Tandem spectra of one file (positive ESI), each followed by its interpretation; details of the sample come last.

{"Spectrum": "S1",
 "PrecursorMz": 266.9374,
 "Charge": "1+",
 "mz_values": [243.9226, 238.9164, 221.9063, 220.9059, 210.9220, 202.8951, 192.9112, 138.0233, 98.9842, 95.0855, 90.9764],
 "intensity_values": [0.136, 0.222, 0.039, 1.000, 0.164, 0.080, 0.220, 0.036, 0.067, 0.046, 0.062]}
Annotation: Likely inorganic or metal-containing ion. Confidence 0.80. Retention 522 s.

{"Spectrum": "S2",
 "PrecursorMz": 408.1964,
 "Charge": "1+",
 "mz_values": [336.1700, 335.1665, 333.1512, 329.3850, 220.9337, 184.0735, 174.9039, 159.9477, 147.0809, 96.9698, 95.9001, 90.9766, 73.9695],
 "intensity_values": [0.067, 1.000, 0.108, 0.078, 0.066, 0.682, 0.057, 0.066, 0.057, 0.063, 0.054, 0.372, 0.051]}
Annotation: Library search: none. Formula candidates: C18H35NO5PS+, score 0.17. Retention 523 s.

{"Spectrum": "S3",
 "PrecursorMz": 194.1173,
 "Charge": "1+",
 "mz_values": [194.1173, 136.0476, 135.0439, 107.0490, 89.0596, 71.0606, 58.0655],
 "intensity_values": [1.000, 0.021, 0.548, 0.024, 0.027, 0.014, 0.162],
 "label": ["C11H16NO2+ precursor", "", "C8H7O2+ (C3H9N lost)", "C7H7O+ (C4H9NO lost)", "", "", "C3H8N+"]}
Annotation: Likely formula C11H16NO2 ([M]+, ion C11H16NO2+). Confidence 0.88. Retention 523 s.
Structure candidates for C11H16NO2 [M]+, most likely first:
(4-carboxyphenyl)methyl-trimethylazanium, C[N+](C)(C)Cc1ccc(C(=O)O)cc1 (0.56)
(3-carboxyphenyl)methyl-trimethylazanium, C[N+](C)(C)Cc1cccc(C(=O)O)c1 (0.06)
not listed (0.38)

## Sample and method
Organism: Homo sapiens
Acquired on: Q Exactive
Study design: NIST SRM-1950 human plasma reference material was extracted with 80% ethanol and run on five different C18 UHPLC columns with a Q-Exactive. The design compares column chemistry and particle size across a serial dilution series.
Extract: 80% ethanol
Method: Luna 1.6 um C18 PS
Dose: dilution factor 5
Material: serum (NIST SRM 1950)
Data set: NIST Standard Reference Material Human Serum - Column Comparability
